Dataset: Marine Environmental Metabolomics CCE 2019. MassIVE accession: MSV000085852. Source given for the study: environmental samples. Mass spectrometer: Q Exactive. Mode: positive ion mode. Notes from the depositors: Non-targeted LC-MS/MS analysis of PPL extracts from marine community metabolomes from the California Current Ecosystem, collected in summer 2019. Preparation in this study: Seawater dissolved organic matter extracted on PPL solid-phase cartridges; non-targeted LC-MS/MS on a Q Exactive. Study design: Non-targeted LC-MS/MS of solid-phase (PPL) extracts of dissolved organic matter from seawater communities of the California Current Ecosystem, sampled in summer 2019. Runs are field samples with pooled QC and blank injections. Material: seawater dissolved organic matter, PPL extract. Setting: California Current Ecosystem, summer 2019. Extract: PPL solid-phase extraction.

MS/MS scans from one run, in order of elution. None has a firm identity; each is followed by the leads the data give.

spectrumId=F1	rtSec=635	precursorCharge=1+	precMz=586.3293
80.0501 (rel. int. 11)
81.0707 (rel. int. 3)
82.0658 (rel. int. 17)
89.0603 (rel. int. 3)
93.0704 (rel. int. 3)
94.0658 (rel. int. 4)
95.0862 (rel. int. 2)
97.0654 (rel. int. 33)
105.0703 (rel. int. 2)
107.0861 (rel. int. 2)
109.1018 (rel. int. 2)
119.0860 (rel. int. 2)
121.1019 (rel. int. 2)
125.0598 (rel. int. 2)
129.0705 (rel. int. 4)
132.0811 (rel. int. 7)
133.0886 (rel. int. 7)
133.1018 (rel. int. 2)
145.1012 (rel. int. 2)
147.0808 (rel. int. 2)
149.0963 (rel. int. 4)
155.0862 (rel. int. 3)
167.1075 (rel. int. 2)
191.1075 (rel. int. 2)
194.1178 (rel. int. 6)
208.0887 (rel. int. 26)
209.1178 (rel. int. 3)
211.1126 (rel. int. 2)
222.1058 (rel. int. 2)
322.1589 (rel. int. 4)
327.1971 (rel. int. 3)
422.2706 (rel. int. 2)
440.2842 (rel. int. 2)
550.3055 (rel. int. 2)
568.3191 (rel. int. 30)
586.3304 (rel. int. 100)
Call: Tentative formulas, best first: C33H49NO6P+ 0.89. Under C33H49NO6P+: main product ions: 568.3191 C33H47NO5P+, 422.2706 C27H36NO3+, 327.1971 C21H27O3+, 211.1126 C15H15O+, 209.1178 C12H17O3+, 194.1178 C11H16NO2+, 191.1075 C12H15O2+, 167.1075 C10H15O2+, 155.0862 C12H11+, 149.0963 C10H13O+, 147.0808 C10H11O+, 145.1012 C11H13+, 133.1018 C10H13+, 132.0811 C9H10N+, 129.0705 C10H9+, 125.0598 C7H9O2+, 121.1019 C9H13+, 119.0860 C9H11+, 109.1018 C8H13+, 107.0861 C8H11+, 105.0703 C8H9+, 97.0654 C6H9O+, 95.0862 C7H11+, 94.0658 C6H8N+, 93.0704 C7H9+, 82.0658 C5H8N+, 81.0707 C6H9+, 80.0501 C5H6N+.

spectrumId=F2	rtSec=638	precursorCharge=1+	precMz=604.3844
87.0446 (rel. int. 35) = C4H7O2+
121.0650 (rel. int. 18) = C8H9O+
163.0753 (rel. int. 12) = C10H11O2+
177.1273 (rel. int. 100) = C12H17O+ (piece *Cc1cc(C)c(O)c(C(C)(C)C)c1)
207.1016 (rel. int. 59) = C12H15O3+
219.1378 (rel. int. 8) = C14H19O2+ (piece *C(=O)CCc1cc(C)c(O)c(C(C)(C)C)c1)
263.1641 (rel. int. 61) = C16H23O3+ (piece *CCOC(=O)CCc1cc(C)c(O)c(C(C)(C)C)c1)
Call: Likely Cc1cc(CCC(=O)OCCOCCOCCOC(=O)CCc2cc(C)c(O)c(C(C)(C)C)c2)cc(C(C)(C)C)c1O (C34H50O8, [M+NH4]+).
Structure candidates for C34H50O8 [M+NH4]+, most likely first: Cc1cc(CCC(=O)OCCOCCOCCOC(=O)CCc2cc(C)c(O)c(C(C)(C)C)c2)cc(C(C)(C)C)c1O: 85%; none of these: 15%

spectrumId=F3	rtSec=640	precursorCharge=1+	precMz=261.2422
85.1018 (rel. int. 31) = C6H13+
89.0603 (rel. int. 100)
107.0707 (rel. int. 65) = C4H11O3+
Call: Likely 2-(2-undecoxyethoxy)ethanol, CCCCCCCCCCCOCCOCCO or a close isomer (C15H32O3, [M+H]+).
Structure candidates for C15H32O3 [M+H]+, most likely first: 2-(2-undecoxyethoxy)ethanol, CCCCCCCCCCCOCCOCCO: 72%; none of these: 28%

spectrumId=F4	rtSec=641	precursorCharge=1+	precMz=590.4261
79.0547 (rel. int. 3)
85.1019 (rel. int. 14) = C6H13+
87.0446 (rel. int. 11) = C4H7O2+
89.0603 (rel. int. 100)
91.0547 (rel. int. 6) = C7H7+
93.0705 (rel. int. 7) = C7H9+
95.0498 (rel. int. 3)
95.0863 (rel. int. 3)
97.0652 (rel. int. 3)
105.0700 (rel. int. 3)
107.0858 (rel. int. 3)
109.1016 (rel. int. 4) = C8H13+
119.0498 (rel. int. 5) = C8H7O+
119.0858 (rel. int. 6) = C9H11+
121.0651 (rel. int. 43) = C8H9O+
131.0706 (rel. int. 5) = C6H11O3+
133.0861 (rel. int. 60)
135.0805 (rel. int. 20) = C9H11O+
147.0805 (rel. int. 18) = C10H11O+
149.0961 (rel. int. 26) = C10H13O+
163.1115 (rel. int. 10) = C11H15O+
165.0911 (rel. int. 22) = C10H13O2+
175.1116 (rel. int. 4)
177.1123 (rel. int. 15)
177.1270 (rel. int. 5) = C12H17O+
191.1068 (rel. int. 5) = C12H15O2+
209.1178 (rel. int. 6) = C12H17O3+
217.1228 (rel. int. 3)
221.1382 (rel. int. 3)
247.2052 (rel. int. 13)
255.1589 (rel. int. 3)
291.2318 (rel. int. 36)
335.2585 (rel. int. 5)
405.4007 (rel. int. 3)
447.2582 (rel. int. 10)
573.3987 (rel. int. 13)
Call: Tentatively CCCCCCCCCc1ccc(OCCOCCOCCOCCOCCOCCOCCOCCO)cc1 or a related isomer (C31H56O9, [M+NH4]+). Class: Phenol ethers.
Structure candidates for C31H56O9 [M+NH4]+, most likely first: CCCCCCCCCc1ccc(OCCOCCOCCOCCOCCOCCOCCOCCO)cc1: 30%; CCCCCCC(C)(C)c1ccc(OCCOCCOCCOCCOCCOCCOCCOCCO)cc1: 20%; none of these: 50%

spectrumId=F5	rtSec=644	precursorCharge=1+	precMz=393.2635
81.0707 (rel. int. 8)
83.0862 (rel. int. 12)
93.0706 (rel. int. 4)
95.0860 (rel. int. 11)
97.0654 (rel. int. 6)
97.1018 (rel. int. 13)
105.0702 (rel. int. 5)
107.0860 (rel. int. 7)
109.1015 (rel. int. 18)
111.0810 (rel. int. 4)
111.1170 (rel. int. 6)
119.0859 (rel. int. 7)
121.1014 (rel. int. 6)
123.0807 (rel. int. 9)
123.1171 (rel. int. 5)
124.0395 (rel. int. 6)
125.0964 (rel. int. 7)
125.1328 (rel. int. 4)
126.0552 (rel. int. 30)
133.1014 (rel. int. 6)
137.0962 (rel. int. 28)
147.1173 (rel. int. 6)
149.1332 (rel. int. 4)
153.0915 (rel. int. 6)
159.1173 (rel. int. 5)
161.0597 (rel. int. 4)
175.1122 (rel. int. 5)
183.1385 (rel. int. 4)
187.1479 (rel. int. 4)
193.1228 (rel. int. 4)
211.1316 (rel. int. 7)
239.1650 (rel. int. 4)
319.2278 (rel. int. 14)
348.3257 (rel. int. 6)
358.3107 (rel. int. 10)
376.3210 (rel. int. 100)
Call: Composition C23H37O5+; not identified further. This scan alone may not settle the call.

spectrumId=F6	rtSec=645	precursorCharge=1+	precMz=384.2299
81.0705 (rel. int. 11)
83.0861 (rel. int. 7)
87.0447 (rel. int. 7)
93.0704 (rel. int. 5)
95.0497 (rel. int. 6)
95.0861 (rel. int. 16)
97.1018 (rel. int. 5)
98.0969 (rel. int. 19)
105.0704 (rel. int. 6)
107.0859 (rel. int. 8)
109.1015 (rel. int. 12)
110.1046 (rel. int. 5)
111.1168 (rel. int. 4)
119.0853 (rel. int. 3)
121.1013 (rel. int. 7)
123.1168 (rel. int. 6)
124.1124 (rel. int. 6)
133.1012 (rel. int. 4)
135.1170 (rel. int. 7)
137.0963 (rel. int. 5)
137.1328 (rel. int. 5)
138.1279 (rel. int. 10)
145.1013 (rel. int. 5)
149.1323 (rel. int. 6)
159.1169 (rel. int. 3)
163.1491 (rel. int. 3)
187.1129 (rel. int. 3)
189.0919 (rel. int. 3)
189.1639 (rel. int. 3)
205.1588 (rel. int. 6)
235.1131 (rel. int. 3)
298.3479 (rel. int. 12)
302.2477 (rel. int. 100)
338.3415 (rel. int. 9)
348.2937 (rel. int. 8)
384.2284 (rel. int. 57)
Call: Low-mass fragments fit 145.1013 C11H13+, 138.1279 C9H16N+, 137.1328 C10H17+, 135.1170 C10H15+, 124.1124 C8H14N+, 123.1168 C9H15+, 121.1013 C9H13+, 109.1015 C8H13+, 107.0859 C8H11+, 105.0704 C8H9+, 98.0969 C6H12N+, 97.1018 C7H13+, 95.0861 C7H11+, 95.0497 C6H7O+, 87.0447 C4H7O2+, 83.0861 C6H11+, 81.0705 C6H9+.

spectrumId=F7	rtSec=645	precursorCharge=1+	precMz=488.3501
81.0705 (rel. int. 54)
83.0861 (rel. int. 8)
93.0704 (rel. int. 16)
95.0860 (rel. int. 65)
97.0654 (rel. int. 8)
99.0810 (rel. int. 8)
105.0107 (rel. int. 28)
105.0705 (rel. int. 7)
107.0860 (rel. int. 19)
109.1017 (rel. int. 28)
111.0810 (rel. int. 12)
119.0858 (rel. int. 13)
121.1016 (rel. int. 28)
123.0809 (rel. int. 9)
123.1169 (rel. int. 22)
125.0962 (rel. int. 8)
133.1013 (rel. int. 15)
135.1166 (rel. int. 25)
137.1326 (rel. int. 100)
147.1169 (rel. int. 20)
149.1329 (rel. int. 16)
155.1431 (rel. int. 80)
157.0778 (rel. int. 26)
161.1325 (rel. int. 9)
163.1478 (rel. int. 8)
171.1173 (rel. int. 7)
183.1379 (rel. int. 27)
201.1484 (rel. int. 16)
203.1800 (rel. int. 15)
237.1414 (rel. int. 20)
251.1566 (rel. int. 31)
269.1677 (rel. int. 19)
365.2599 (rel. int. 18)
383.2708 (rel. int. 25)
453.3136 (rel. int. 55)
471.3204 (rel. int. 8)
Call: Losses from the precursor: H2O + NH3 to 453.3136. Low-mass fragments fit 171.1173 C13H15+, 161.1325 C12H17+, 155.1431 C10H19O+, 149.1329 C11H17+, 147.1169 C11H15+, 137.1326 C10H17+, 133.1013 C10H13+, 125.0962 C8H13O+, 123.1169 C9H15+, 123.0809 C8H11O+, 121.1016 C9H13+, 119.0858 C9H11+, 111.0810 C7H11O+, 109.1017 C8H13+, 107.0860 C8H11+, 105.0705 C8H9+, 99.0810 C6H11O+, 97.0654 C6H9O+, 95.0860 C7H11+, 93.0704 C7H9+, 83.0861 C6H11+, 81.0705 C6H9+. Tentative formulas, best first: C26H51NO5P+ 0.20.

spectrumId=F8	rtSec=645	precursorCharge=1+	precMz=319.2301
83.0498 (rel. int. 4)
85.1017 (rel. int. 9) = C6H13+
89.0600 (rel. int. 18)
93.0704 (rel. int. 4)
95.0860 (rel. int. 13) = C7H11+
97.0650 (rel. int. 4)
101.0601 (rel. int. 100) = C5H9O2+
105.0702 (rel. int. 7) = C8H9+
107.0862 (rel. int. 6) = C8H11+
109.0651 (rel. int. 5) = C7H9O+
109.1017 (rel. int. 12) = C8H13+
119.0858 (rel. int. 6) = C9H11+
121.1016 (rel. int. 7) = C9H13+
123.0807 (rel. int. 8) = C8H11O+
123.1171 (rel. int. 6) = C9H15+
133.0860 (rel. int. 4)
133.1013 (rel. int. 5) = C10H13+
135.1170 (rel. int. 6) = C10H15+
137.0959 (rel. int. 4)
145.1016 (rel. int. 4)
149.1324 (rel. int. 4)
151.0970 (rel. int. 6)
157.1004 (rel. int. 3)
159.1168 (rel. int. 6) = C12H15+
161.1323 (rel. int. 5) = C12H17+
171.1166 (rel. int. 4)
173.1333 (rel. int. 4) = C13H17+
185.1319 (rel. int. 4)
201.1660 (rel. int. 6)
213.1640 (rel. int. 4)
219.1782 (rel. int. 9) = C12H27OS+
259.2067 (rel. int. 7)
273.1885 (rel. int. 14) = C15H29O2S+ (loss of C2H6O)
287.2024 (rel. int. 19)
301.2148 (rel. int. 9)
319.2273 (rel. int. 19)
Call: Likely formula C17H34O3S ([M+H]+, ion C17H35O3S+). This scan alone may not settle the call.
Structure candidates for C17H34O3S [M+H]+, most likely first: methyl 3-dodecylsulfinylbutanoate, CCCCCCCCCCCCS(=O)C(C)CC(=O)OC: 17%; methyl 3-dodecylsulfinyl-2-methylpropanoate, CCCCCCCCCCCCS(=O)CC(C)C(=O)OC: 12%; none of these: 71%

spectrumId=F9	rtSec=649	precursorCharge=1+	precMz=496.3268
81.0707 (rel. int. 24) = C6H9+
89.0604 (rel. int. 10)
93.0704 (rel. int. 17) = C7H9+
95.0857 (rel. int. 30) = C7H11+
97.0654 (rel. int. 9) = C6H9O+
104.1076 (rel. int. 19) = C5H14NO+
105.0704 (rel. int. 15) = C8H9+
107.0861 (rel. int. 23) = C8H11+
109.0655 (rel. int. 10) = C7H9O+
109.1018 (rel. int. 15) = C8H13+
118.0505 (rel. int. 11) = C4H8NO3+
119.0862 (rel. int. 20) = C9H11+
121.1015 (rel. int. 21) = C9H13+
123.1173 (rel. int. 18) = C9H15+
133.1014 (rel. int. 13) = C10H13+
135.1172 (rel. int. 16) = C10H15+
143.0711 (rel. int. 11) = C7H11O3+
145.1010 (rel. int. 12) = C11H13+
147.1171 (rel. int. 15) = C11H15+
149.0966 (rel. int. 20) = C10H13O+
153.1277 (rel. int. 11) = C10H17O+
159.1173 (rel. int. 18) = C12H15+
161.1323 (rel. int. 25) = C12H17+
184.0735 (rel. int. 12) = C9H12O4+•
185.1328 (rel. int. 10) = C14H17+
199.1480 (rel. int. 12) = C15H19+
241.2160 (rel. int. 100)
245.1532 (rel. int. 11)
255.2320 (rel. int. 13) = C16H31O2+
283.2424 (rel. int. 18) = C21H31+
343.2631 (rel. int. 21)
436.3058 (rel. int. 13) = C25H42NO5+ (loss of C2H4O2)
446.2910 (rel. int. 11) = C26H40NO5+ (loss of CH6O2)
460.3056 (rel. int. 21)
478.3159 (rel. int. 35)
496.3256 (rel. int. 9) = precursor
Call: Composition C27H46NO7+; not identified further.

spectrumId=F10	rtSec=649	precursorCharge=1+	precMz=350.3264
83.0861 (rel. int. 2)
85.1018 (rel. int. 60) = C6H13+
87.0445 (rel. int. 4)
89.0603 (rel. int. 78)
99.1173 (rel. int. 3)
107.0710 (rel. int. 5) = C4H11O3+
109.1018 (rel. int. 2)
133.0861 (rel. int. 27)
151.0966 (rel. int. 100) = C6H15O4+
333.3005 (rel. int. 29) = C19H41O4+ (loss of NH3)
Call: Tentatively 2-[2-(2-tridecoxyethoxy)ethoxy]ethanol, CCCCCCCCCCCCCOCCOCCOCCO or a related isomer (C19H40O4, [M+NH4]+).
Structure candidates for C19H40O4 [M+NH4]+, most likely first: 2-[2-(2-tridecoxyethoxy)ethoxy]ethanol, CCCCCCCCCCCCCOCCOCCOCCO: 57%; none of these: 43%

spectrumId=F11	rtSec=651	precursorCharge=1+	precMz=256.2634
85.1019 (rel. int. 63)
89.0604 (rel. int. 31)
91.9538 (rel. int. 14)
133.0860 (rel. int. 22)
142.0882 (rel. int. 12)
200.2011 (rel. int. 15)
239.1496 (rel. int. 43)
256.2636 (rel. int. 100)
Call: Composition C16H34NO+; not identified further. This scan alone may not settle the call.

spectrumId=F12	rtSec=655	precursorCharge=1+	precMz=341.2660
81.0706 (rel. int. 6) = C6H9+
83.0863 (rel. int. 4) = C6H11+
85.0763 (rel. int. 3)
86.0607 (rel. int. 3)
93.0703 (rel. int. 4) = C7H9+
95.0860 (rel. int. 9) = C7H11+
105.0709 (rel. int. 3) = C8H9+
107.0859 (rel. int. 3) = C8H11+
109.0655 (rel. int. 3) = C7H9O+
109.1018 (rel. int. 6) = C8H13+
119.0867 (rel. int. 4) = C9H11+
121.1017 (rel. int. 4) = C9H13+
123.1165 (rel. int. 3) = C9H15+
135.0803 (rel. int. 4)
135.1178 (rel. int. 4) = C10H15+
149.1328 (rel. int. 4) = C11H17+
159.1180 (rel. int. 3)
173.0954 (rel. int. 3)
201.1276 (rel. int. 4)
213.1284 (rel. int. 4)
253.1705 (rel. int. 6)
270.1408 (rel. int. 3)
281.1919 (rel. int. 6)
309.1856 (rel. int. 7)
323.2037 (rel. int. 4)
341.2665 (rel. int. 100) = precursor
Call: Likely Triethylene Glycol Monododecyl Ether, CCCCCCCCCCCCOCCOCCOCCO or a close isomer (C18H38O4, [M+Na]+). This ion alone may not settle the call.

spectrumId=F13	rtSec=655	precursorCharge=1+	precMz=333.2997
81.0706 (rel. int. 13) = C6H9+
83.0498 (rel. int. 5) = C5H7O+
83.0862 (rel. int. 7) = C6H11+
85.1017 (rel. int. 40) = C6H13+
89.0603 (rel. int. 100)
93.0703 (rel. int. 8) = C7H9+
95.0861 (rel. int. 20) = C7H11+
97.1017 (rel. int. 9) = C7H13+
104.9683 (rel. int. 6)
105.0703 (rel. int. 6) = C8H9+
107.0861 (rel. int. 12) = C8H11+
109.1016 (rel. int. 33) = C8H13+
119.0857 (rel. int. 7) = C9H11+
121.1018 (rel. int. 7) = C9H13+
123.0809 (rel. int. 9) = C8H11O+
123.1170 (rel. int. 11) = C9H15+
131.0855 (rel. int. 7)
133.0858 (rel. int. 19)
133.1011 (rel. int. 7) = C10H13+
135.0811 (rel. int. 5)
135.1171 (rel. int. 5) = C10H15+
137.0973 (rel. int. 6) = C9H13O+
137.1328 (rel. int. 6) = C10H17+
147.1169 (rel. int. 7) = C11H15+
151.0965 (rel. int. 54) = C6H15O4+
151.1483 (rel. int. 11) = C11H19+
159.1172 (rel. int. 11)
161.0989 (rel. int. 8)
161.1329 (rel. int. 6) = C12H17+
171.1173 (rel. int. 6)
177.1646 (rel. int. 5) = C13H21+
203.1108 (rel. int. 8)
214.7845 (rel. int. 5)
221.1208 (rel. int. 12)
227.1807 (rel. int. 5)
301.2147 (rel. int. 7)
Call: Tentatively 2-[2-(2-tridecoxyethoxy)ethoxy]ethanol, CCCCCCCCCCCCCOCCOCCOCCO or a related isomer (C19H40O4, [M+H]+).
Structure candidates for C19H40O4 [M+H]+, most likely first: 2-[2-(2-tridecoxyethoxy)ethoxy]ethanol, CCCCCCCCCCCCCOCCOCCOCCO: 17%; none of these: 83%

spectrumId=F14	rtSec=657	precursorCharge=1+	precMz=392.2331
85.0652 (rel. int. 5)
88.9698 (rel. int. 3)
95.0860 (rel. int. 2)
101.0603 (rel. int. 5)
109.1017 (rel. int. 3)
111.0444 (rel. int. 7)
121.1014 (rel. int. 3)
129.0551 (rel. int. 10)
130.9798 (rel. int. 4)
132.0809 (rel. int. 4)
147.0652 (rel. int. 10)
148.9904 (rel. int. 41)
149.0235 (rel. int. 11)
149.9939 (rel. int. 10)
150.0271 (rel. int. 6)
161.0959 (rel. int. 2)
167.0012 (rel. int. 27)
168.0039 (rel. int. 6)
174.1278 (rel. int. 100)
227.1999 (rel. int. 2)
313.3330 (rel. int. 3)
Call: Low-mass fragments fit 174.1278 C12H16N+, 129.0551 C6H9O3+, 111.0444 C6H7O2+.

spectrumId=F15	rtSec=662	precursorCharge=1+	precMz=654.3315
81.0708 (rel. int. 5) = C6H9+
83.0498 (rel. int. 6) = C5H7O+
109.1017 (rel. int. 8) = C8H13+
123.0814 (rel. int. 5) = C8H11O+
123.9982 (rel. int. 5)
133.1012 (rel. int. 6) = C10H13+
147.1172 (rel. int. 15) = C11H15+
159.1167 (rel. int. 7) = C12H15+
184.9877 (rel. int. 5)
337.0231 (rel. int. 29)
393.0878 (rel. int. 19) = C15H23O8P2+
525.1813 (rel. int. 51) = C25H35O8P2+
581.2432 (rel. int. 100) = C29H43O8P2+ (loss of C4H11N)
637.3032 (rel. int. 72)
Call: [M+NH4]+ of C33H50O8P2; best candidate, uncertain: CC(C)(C)c1ccc(OP2(=O)OCC3(CO2)COP(=O)(Oc2ccc(C(C)(C)C)cc2C(C)(C)C)OC3)c(C(C)(C)C)c1.
Structure candidates for C33H50O8P2 [M+NH4]+, most likely first: CC(C)(C)c1ccc(OP2(=O)OCC3(CO2)COP(=O)(Oc2ccc(C(C)(C)C)cc2C(C)(C)C)OC3)c(C(C)(C)C)c1: 65%; none of these: 35%

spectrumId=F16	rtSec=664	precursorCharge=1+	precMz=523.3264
81.0704 (rel. int. 7) = C6H9+
83.0498 (rel. int. 13) = C5H7O+
85.0654 (rel. int. 6) = C5H9O+
95.0497 (rel. int. 8) = C6H7O+
95.0860 (rel. int. 6) = C7H11+
99.0447 (rel. int. 4) = C5H7O2+
107.0861 (rel. int. 4) = C8H11+
109.1016 (rel. int. 16) = C8H13+
121.1016 (rel. int. 4)
127.0756 (rel. int. 12) = C7H11O2+
149.0967 (rel. int. 5) = C10H13O+
155.0704 (rel. int. 8) = C8H11O3+
163.1120 (rel. int. 4)
245.1534 (rel. int. 8) = C16H21O2+
259.1697 (rel. int. 7) = C17H23O2+
267.1735 (rel. int. 4)
281.1889 (rel. int. 4)
291.1741 (rel. int. 4)
295.1683 (rel. int. 4)
299.2003 (rel. int. 14)
309.1852 (rel. int. 4)
327.1924 (rel. int. 8)
345.2061 (rel. int. 4) = C21H29O4+
365.2126 (rel. int. 8)
371.2225 (rel. int. 7)
383.2221 (rel. int. 14)
395.2595 (rel. int. 6) = C26H35O3+
401.2321 (rel. int. 9)
405.2433 (rel. int. 4)
409.2748 (rel. int. 6) = C27H37O3+
419.2584 (rel. int. 9) = C28H35O3+
423.2531 (rel. int. 4)
427.2844 (rel. int. 17) = C27H39O4+ (loss of C2H8O4)
437.2690 (rel. int. 42) = C28H37O4+ (loss of CH10O4)
455.2796 (rel. int. 100) = C28H39O5+ (loss of CH8O3)
473.2896 (rel. int. 25)
Call: Likely formula C29H46O8 ([M+H]+, ion C29H47O8+).
